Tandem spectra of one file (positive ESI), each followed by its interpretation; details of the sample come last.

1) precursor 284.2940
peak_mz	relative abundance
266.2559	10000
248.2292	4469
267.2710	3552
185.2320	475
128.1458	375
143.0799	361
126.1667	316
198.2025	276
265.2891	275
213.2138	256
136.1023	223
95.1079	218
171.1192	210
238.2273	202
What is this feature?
Tentative composition C18H38NO+. Observed at 80.0 min.

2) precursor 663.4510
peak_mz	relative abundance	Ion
495.2640	10000	C30H40O4P+
551.3270	6694	C34H48O4P+
607.3892	1700	C38H56O4P+ (C4H8 lost)
439.2019	1378	C26H32O4P+
Identity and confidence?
[M+H]+ of C42H63O4P, probably Tris(2,4-di-tert-butylphenyl)phosphate, CC(C)(C)c1ccc(OP(=O)(Oc2ccc(C(C)(C)C)cc2C(C)(C)C)Oc2ccc(C(C)(C)C)cc2C(C)(C)C)c(C(C)(C)C)c1. Observed at 80.0 min.
Candidates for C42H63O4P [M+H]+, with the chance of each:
  Tris(2,4-di-tert-butylphenyl)phosphate, CC(C)(C)c1ccc(OP(=O)(Oc2ccc(C(C)(C)C)cc2C(C)(C)C)Oc2ccc(C(C)(C)C)cc2C(C)(C)C)c(C(C)(C)C)c1 (0.80)
  tris(3,5-ditert-butylphenyl) phosphate, CC(C)(C)c1cc(OP(=O)(Oc2cc(C(C)(C)C)cc(C(C)(C)C)c2)Oc2cc(C(C)(C)C)cc(C(C)(C)C)c2)cc(C(C)(C)C)c1 (0.04)
  other (0.16)

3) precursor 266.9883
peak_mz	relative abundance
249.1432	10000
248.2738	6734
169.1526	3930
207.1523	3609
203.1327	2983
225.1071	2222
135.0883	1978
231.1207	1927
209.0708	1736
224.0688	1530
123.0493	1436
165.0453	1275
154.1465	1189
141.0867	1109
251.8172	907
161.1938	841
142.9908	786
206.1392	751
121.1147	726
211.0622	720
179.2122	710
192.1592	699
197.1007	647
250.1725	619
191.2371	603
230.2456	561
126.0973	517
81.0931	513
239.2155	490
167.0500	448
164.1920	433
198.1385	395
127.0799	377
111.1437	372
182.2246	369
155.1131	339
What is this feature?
Reads as inorganic or metal-containing ion. A better scan would help confirm this. Observed at 80.5 min.

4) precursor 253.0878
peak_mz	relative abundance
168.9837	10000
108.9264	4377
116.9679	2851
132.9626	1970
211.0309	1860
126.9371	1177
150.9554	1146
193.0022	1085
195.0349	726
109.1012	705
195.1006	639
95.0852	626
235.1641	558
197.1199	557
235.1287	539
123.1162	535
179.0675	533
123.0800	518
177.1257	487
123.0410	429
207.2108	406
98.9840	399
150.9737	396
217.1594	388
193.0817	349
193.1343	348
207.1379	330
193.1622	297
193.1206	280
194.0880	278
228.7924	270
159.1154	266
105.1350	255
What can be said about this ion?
Small ions: 123.1162 C9H15+, 109.1012 C8H13+, 95.0852 C7H11+. No confident formula. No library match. Observed at 80.2 min.

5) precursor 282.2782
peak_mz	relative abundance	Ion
282.2786	10000	precursor
247.2414	3682	C18H31+ (H2O + NH3 lost)
265.2519	3301	C18H33O+ (NH3 lost)
97.1010	1638	C7H13+
135.1165	1316	C10H15+
149.1321	1272	C11H17+
114.0911	1192	C6H12NO+
95.0854	1134	C7H11+
111.1167	1097	C8H15+
128.1067	1014	C7H14NO+
109.1009	919	C8H13+
121.1009	866	C9H13+
100.0755	771	C5H10NO+
163.1478	764
142.1223	717	C8H16NO+
111.0802	603	C7H11O+
177.1634	569
125.0958	561	C8H13O+
123.1165	521	C9H15+
139.1113	508	C9H15O+
97.0647	492	C6H9O+
156.1380	487	C9H18NO+
191.1790	454
170.1535	414	C10H20NO+
107.0854	386	C8H11+
153.1269	385	C10H17O+
184.1690	364	C11H22NO+ (C7H14 lost)
125.1322	351	C9H17+
137.1321	350	C10H17+
198.1847	332	C12H24NO+ (C6H12 lost)
151.1478	328	C11H19+
226.2158	307	C14H28NO+ (C4H8 lost)
212.2004	303	C13H26NO+ (C5H10 lost)
165.1633	298	C12H21+
167.1427	285	C11H19O+
181.1583	252	C12H21O+
Best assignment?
A weak lead: FA 18:1 amide, C18H35NO, [M+H]+. Observed at 79.7 min.

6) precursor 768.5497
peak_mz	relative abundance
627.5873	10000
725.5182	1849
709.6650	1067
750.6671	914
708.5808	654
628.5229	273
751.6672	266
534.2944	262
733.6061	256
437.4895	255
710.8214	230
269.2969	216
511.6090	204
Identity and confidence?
Tentative composition C43H79NO8P+. A better scan would help confirm this. Observed at 80.2 min.

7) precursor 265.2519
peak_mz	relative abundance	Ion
265.2516	10000	precursor
222.9762	1810
223.9774	1635
247.2415	1492	C18H31+ (H2O lost)
224.9783	723
97.1011	670	C7H13+
95.0854	551	C7H11+
135.1165	512	C10H15+
111.1167	425	C8H15+
109.1010	399	C8H13+
149.1322	378	C11H17+
121.1011	299	C9H13+
123.1166	266	C9H15+
163.1479	265	C12H19+
111.0803	239	C7H11O+
151.1475	191	C11H19+
97.0647	177	C6H9O+
137.1321	166	C10H17+
177.1634	153	C13H21+ (C5H12O lost)
107.0854	140	C8H11+
165.1633	138	C12H21+
125.0959	130	C8H13O+
191.1797	128	C14H23+ (C4H10O lost)
221.9931	128
125.1325	77	C9H17+
139.1113	76	C9H15O+
141.1259	75
167.1414	74
155.1431	68
205.1951	68
195.1761	65
247.9723	65
99.0802	63
127.1114	62
153.1268	58
93.0696	52
Which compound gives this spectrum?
The ion is C18H33O+. Observed at 79.9 min.

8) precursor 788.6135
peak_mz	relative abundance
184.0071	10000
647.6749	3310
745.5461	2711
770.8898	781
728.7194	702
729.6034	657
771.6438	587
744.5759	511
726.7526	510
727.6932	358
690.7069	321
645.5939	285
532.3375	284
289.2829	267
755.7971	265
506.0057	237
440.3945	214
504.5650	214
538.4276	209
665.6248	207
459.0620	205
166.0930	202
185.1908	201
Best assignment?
Tentative composition C44H87NO8P+. Observed at 79.9 min.

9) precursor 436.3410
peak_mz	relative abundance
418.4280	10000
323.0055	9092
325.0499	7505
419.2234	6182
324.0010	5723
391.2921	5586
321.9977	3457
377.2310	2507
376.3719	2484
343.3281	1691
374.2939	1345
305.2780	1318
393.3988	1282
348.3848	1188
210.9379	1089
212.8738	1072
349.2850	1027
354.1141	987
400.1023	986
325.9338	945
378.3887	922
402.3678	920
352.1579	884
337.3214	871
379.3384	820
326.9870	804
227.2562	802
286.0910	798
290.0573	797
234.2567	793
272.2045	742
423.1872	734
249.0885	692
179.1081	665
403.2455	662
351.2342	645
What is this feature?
Tentative composition C26H46NO4+. A better scan would help confirm this. Much of the strong signal is not assigned to this ion. Observed at 79.8 min.

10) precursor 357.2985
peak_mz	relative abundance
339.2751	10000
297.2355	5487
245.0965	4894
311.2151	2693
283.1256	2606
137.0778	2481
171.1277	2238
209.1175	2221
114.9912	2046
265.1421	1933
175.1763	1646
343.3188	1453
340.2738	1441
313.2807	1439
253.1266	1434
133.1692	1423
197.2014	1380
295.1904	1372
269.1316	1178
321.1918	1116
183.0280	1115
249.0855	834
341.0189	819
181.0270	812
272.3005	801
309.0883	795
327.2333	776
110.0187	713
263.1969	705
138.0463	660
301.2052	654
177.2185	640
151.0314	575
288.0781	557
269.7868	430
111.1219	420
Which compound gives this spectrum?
Tentative composition C21H41O4+. A better scan would help confirm this. Much of the strong signal is not assigned to this ion. Observed at 80.1 min.

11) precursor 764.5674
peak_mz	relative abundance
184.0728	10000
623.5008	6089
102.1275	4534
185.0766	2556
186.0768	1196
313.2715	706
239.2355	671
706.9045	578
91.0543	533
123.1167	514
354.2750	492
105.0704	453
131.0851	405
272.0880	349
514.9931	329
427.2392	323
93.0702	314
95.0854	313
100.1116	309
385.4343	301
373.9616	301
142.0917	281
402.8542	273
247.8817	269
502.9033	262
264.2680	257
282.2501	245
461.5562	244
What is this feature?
Small ions: 123.1167 C9H15+, 102.1275 C6H16N+, 91.0543 C7H7+. No confident formula. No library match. Observed at 80.2 min.

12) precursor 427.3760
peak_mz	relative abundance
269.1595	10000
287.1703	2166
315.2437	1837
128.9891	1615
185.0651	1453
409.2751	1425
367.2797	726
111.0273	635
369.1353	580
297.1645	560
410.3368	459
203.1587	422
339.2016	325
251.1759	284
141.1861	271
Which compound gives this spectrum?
The ion is C26H51O4+. A better scan would help confirm this. Much of the strong signal is not assigned to this ion. Observed at 80.1 min.

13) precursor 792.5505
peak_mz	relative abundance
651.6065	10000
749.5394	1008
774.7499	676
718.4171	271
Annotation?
Tentative composition C45H79NO8P+. Much of the strong signal is not assigned to this ion. Observed at 79.8 min.

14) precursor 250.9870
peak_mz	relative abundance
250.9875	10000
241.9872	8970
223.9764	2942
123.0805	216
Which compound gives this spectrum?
Reads as inorganic or metal-containing ion. Observed at 80.0 min.

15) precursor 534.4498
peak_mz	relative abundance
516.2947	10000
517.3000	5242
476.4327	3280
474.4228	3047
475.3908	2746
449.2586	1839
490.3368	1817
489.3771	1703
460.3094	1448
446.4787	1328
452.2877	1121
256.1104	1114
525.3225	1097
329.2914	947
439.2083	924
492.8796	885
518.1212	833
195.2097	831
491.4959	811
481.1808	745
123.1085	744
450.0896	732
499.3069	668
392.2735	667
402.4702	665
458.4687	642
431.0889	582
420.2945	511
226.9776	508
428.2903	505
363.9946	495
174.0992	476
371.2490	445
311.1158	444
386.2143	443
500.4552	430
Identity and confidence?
Tentative composition C33H60NO4+. Much of the strong signal is not assigned to this ion. Observed at 80.6 min.

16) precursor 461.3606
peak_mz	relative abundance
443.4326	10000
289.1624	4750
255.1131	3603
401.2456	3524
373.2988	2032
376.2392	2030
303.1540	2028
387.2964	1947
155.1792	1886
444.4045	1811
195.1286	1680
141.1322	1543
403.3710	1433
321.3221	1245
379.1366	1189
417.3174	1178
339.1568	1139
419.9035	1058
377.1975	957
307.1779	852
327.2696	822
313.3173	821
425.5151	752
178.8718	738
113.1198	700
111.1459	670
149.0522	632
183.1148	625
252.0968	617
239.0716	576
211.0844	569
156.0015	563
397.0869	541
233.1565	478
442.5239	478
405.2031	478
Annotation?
Tentative composition C29H49O4+. A better scan would help confirm this. Observed at 80.6 min.

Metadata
Source: Mus musculus
Instrument: LTQ Orbitrap Velos
Preparation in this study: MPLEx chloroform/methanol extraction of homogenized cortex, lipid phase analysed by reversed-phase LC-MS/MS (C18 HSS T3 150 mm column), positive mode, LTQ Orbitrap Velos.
Extract: MPLEx chloroform/methanol, lipid phase
Material: brain cortex
Treatment: mock (PBS)
Method: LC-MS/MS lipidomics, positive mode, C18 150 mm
Time: 4 days
Strain: C57BL/6J
Data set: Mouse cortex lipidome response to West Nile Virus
